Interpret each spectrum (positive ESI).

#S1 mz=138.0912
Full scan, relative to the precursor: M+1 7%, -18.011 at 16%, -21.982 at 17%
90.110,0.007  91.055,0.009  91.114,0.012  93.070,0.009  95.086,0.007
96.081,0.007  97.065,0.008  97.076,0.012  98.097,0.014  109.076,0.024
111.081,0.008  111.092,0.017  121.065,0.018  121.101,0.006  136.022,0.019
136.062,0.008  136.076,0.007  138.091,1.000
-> Ion formula C8H12NO+; adduct and structure open. Observed at 13.4 min. Collision energy 30.

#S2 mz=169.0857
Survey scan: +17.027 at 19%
70.066,0.065  72.081,0.129  81.070,0.193[C6H9+]  97.076,0.059  99.092,0.081
109.065,1.000[C7H9O+]  110.068,0.079  111.044,0.122[C6H7O2+]  121.084,0.045  123.080,0.320[C8H11O+]
140.034,0.050  141.091,0.056[C8H13O2+]  151.087,0.083  152.071,0.225  152.107,0.048
153.091,0.048  167.154,0.392  169.086,0.118[precursor]
-> Ion C9H13O3+, likely [M+H]+ of C9H12O3; structure open. Observed at 13.4 min. Collision energy 30.

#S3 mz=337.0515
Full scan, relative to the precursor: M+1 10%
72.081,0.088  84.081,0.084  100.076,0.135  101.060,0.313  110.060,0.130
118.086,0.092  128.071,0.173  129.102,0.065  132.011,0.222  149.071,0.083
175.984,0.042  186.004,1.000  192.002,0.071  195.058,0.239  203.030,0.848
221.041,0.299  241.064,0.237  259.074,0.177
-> Small ions: 118.086 C5H12NO2+, 101.060 C5H9O2+, 84.081 C5H10N+, 72.081 C4H10N+. Observed at 13.4 min. Collision energy 30.

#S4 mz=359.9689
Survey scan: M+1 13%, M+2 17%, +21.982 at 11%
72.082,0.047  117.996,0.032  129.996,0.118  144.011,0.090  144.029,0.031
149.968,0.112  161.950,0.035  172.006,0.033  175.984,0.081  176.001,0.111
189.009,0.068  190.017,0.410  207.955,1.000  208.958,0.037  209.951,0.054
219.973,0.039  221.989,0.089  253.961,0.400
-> Formula candidates: C8H10NO11S2+, score 0.23. Observed at 13.4 min. Collision energy 30.

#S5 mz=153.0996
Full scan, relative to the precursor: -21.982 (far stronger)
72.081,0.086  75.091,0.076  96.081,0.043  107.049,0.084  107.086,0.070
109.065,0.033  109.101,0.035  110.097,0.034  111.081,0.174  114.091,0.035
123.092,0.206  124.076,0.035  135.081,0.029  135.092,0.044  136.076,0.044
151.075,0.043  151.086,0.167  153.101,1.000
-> Ion formula C6H14N2NaO+; adduct and structure open. This ion alone may not settle the call. Observed at 13.0 min. Collision energy 30.

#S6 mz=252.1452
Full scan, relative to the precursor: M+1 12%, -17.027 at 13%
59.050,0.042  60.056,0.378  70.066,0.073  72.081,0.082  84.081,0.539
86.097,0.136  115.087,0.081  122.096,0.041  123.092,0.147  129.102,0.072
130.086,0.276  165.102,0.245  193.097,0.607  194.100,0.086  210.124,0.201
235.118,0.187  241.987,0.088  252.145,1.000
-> Neutral losses: NH3 to 235.118. Formula candidates: C11H18N5O2+, score 0.79. Top candidate: [M+H]+ of C11H17N5O2. If C11H18N5O2+: fragment formulas: 235.118 C11H15N4O2+, 210.124 C10H16N3O2+, 193.097 C10H13N2O2+, 165.102 C9H13N2O+, 130.086 C6H12NO2+, 129.102 C6H13N2O+, 123.092 C7H11N2+, 122.096 C8H12N+, 115.087 C5H11N2O+, 86.097 C5H12N+, 84.081 C5H10N+, 72.081 C4H10N+, 70.066 C4H8N+, 59.050 C3H7O+. Observed at 13.3 min. Collision energy 30.

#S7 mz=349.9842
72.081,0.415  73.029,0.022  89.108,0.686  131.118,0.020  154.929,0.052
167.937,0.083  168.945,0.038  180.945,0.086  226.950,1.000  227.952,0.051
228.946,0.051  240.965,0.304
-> Likely inorganic or metal-containing ion. Observed at 13.1 min. Collision energy 30.

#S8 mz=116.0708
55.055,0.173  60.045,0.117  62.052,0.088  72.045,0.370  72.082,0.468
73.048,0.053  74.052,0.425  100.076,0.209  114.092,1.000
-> Best ion formula, uncertain: C5H10NO2+. The spectrum may be mixed. Observed at 13.1 min. Collision energy 30.

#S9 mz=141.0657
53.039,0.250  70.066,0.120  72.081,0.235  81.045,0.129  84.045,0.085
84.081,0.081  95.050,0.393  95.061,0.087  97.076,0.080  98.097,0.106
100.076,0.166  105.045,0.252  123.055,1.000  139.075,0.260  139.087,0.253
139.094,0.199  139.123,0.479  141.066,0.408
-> Ion C6H9N2O2+, likely [M+H]+ of C6H8N2O2; structure open. The spectrum may be mixed. Observed at 13.4 min. Collision energy 30.

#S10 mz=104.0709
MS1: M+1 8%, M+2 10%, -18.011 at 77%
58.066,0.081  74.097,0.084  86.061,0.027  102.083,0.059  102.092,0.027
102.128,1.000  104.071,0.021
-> Best ion formula, uncertain: C4H10NO2+. Some main peaks are unassigned, so the spectrum may be mixed. Observed at 13.2 min. Collision energy 30.

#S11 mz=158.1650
53.039,0.438[C4H5+]  70.066,0.354[C4H8N+]  72.045,0.096  72.081,0.847[C4H10N+]  84.081,0.318[C5H10N+]
85.077,0.148[C4H9N2+]  89.108,0.670[C4H13N2+]  95.050,0.566  98.097,0.649[C6H12N+]  105.045,0.432
113.108,0.246[C6H13N2+]  114.092,0.912  115.095,0.090  115.123,0.146[C6H15N2+]  116.098,0.322
141.000,1.000  156.149,0.104  158.165,0.138[precursor]
-> Ion formula C8H20N3+; adduct and structure open. The spectrum may be mixed. Observed at 13.1 min. Collision energy 30.

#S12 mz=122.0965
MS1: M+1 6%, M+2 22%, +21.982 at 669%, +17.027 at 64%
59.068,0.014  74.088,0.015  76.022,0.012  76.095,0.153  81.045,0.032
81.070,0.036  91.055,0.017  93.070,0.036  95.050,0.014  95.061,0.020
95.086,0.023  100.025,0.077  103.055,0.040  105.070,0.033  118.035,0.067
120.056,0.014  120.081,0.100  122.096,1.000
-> Best ion formula, uncertain: C8H12N+. This ion alone may not settle the call. Observed at 13.3 min. Collision energy 30.

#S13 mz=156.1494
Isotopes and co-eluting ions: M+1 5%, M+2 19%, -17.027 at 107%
53.039,0.386[C4H5+]  70.066,0.117[C4H8N+]  72.081,0.521[C4H10N+]  84.081,0.079[C5H10N+]  85.077,0.602[C4H9N2+]
89.108,0.110[C4H13N2+]  95.050,0.597  96.081,0.131[C6H10N+]  97.065,0.069  98.097,0.080[C6H12N+]
99.044,0.072  105.045,0.359  110.072,0.162  111.081,0.097  113.108,0.449[C6H13N2+]
114.092,0.145  141.000,1.000  156.149,0.479[precursor]
-> Best ion formula, uncertain: C8H18N3+. Observed at 13.4 min. Collision energy 30.

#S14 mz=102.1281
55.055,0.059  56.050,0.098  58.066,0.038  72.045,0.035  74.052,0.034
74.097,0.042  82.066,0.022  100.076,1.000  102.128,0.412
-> Best ion formula, uncertain: C6H16N+. Some main peaks are unassigned, so the spectrum may be mixed. The spectrum may be mixed. Observed at 13.0 min. Collision energy 30.

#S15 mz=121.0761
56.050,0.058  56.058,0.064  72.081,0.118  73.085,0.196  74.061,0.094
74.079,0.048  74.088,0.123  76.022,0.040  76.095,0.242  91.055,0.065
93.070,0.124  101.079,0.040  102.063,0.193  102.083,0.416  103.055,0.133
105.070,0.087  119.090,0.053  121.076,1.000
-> Small ions: 93.070 C7H9+, 91.055 C7H7+, 72.081 C4H10N+, 56.050 C3H6N+. Commonly read as 91.055 (benzyl or tropylium), though other structures fit. Observed at 13.3 min. Collision energy 30.

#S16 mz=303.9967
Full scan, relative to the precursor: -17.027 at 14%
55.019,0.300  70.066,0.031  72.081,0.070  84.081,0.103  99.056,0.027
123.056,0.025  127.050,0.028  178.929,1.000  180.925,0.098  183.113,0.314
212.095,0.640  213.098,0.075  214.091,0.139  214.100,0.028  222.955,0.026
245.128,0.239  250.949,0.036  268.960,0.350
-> Neutral losses: H2O + NH3 to 268.960. Small ions: 84.081 C5H10N+, 72.081 C4H10N+, 55.019 C3H3O+. Observed at 13.1 min. Collision energy 30.

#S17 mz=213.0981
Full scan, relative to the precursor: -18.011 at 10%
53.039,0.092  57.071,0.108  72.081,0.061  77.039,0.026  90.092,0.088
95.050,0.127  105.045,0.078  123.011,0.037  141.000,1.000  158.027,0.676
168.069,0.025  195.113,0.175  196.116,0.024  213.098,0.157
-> Best ion formula, uncertain: C7H18NO4S+. The selected precursor is its M+1 isotope peak. Observed at 13.2 min. Collision energy 30.

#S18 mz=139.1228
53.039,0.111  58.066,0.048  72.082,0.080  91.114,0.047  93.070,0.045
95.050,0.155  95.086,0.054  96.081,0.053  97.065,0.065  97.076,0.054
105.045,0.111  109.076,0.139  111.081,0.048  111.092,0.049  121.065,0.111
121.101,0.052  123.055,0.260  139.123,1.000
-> Best ion formula, uncertain: C8H15N2+. The spectrum may be mixed. Observed at 13.4 min. Collision energy 30.

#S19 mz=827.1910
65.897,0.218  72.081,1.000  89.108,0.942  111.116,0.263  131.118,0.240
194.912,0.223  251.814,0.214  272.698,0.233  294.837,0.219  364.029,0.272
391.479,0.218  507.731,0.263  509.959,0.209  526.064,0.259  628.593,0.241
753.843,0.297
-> Small ions: 111.116 C8H15+, 89.108 C4H13N2+, 72.081 C4H10N+. Observed at 13.1 min. Collision energy 30.

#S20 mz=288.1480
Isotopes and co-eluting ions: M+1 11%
55.019,0.031  60.056,0.028  70.066,0.046[C4H8N+]  72.081,0.109[C4H10N+]  84.081,0.106[C5H10N+]
89.108,0.028  112.112,0.027  129.102,0.048[C6H13N2O+]  178.929,0.067  181.097,0.132[C9H13N2O2+]
209.128,0.022  215.085,0.025  228.116,0.134[C10H18N3OS+]  229.100,0.999[C10H17N2O2S+]  230.103,0.079
271.122,0.241[C11H19N4O2S+]  286.187,0.028  288.148,1.000[precursor]
-> Ion C11H22N5O2S+, likely [M+H]+ of C11H21N5O2S; structure open. Observed at 13.2 min. Collision energy 30.
Chance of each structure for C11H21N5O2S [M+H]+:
- CSCCC1NC(=O)C(CCCNC(=N)N)NC1=O (in silico) (19%)
- not listed (81%)

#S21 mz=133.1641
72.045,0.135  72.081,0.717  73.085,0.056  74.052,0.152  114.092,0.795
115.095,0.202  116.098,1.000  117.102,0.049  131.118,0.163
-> Unknown. The spectrum may be mixed. Observed at 13.1 min. Collision energy 30.

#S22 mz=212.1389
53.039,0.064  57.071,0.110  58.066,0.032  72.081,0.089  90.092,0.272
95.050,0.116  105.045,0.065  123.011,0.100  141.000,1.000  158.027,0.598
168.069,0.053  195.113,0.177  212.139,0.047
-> Best ion formula, uncertain: C10H18N3O2+. The spectrum may be mixed. Observed at 13.4 min. Collision energy 30.

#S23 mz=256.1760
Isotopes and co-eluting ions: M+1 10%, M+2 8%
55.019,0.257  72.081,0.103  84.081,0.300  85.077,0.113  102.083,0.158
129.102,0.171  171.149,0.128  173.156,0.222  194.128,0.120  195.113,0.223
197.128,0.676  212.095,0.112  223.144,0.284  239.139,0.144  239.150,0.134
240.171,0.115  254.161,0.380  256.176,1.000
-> Neutral losses: NH3 to 239.150. Formula candidates: C11H22N5O2+, score 0.85. Top candidate: [M+H]+ of C11H21N5O2. If C11H22N5O2+: fragments: 239.150 C11H19N4O2+, 197.128 C10H17N2O2+, 195.113 C10H15N2O2+, 194.128 C10H16N3O+, 171.149 C9H19N2O+, 129.102 C6H13N2O+, 85.077 C4H9N2+, 84.081 C5H10N+, 72.081 C4H10N+, 55.019 C3H3O+. Observed at 13.4 min. Collision energy 30.

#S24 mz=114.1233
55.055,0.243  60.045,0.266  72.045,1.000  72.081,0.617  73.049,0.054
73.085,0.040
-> Unknown. The spectrum may be mixed. Observed at 13.0 min. Collision energy 30.

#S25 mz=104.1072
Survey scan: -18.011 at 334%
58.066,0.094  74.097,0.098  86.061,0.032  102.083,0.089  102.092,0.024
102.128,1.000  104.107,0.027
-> Best ion formula, uncertain: C5H14NO+. This ion alone may not settle the call. Some main peaks are unassigned, so the spectrum may be mixed. Observed at 13.2 min. Collision energy 30.

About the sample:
Source: Mus musculus gut microbiota
Acquired on: Thermo Q Exactive Orbitrap
Sample metadata: treatment: 13C-cellulose; material: culture medium of fecal microbiota; dose: 4 g/L; method: HILIC positive mode; time: 24 h; chromatography: HILIC; SeQuant ZIC-HILIC (150 x 2.1mm, 5um)
Study: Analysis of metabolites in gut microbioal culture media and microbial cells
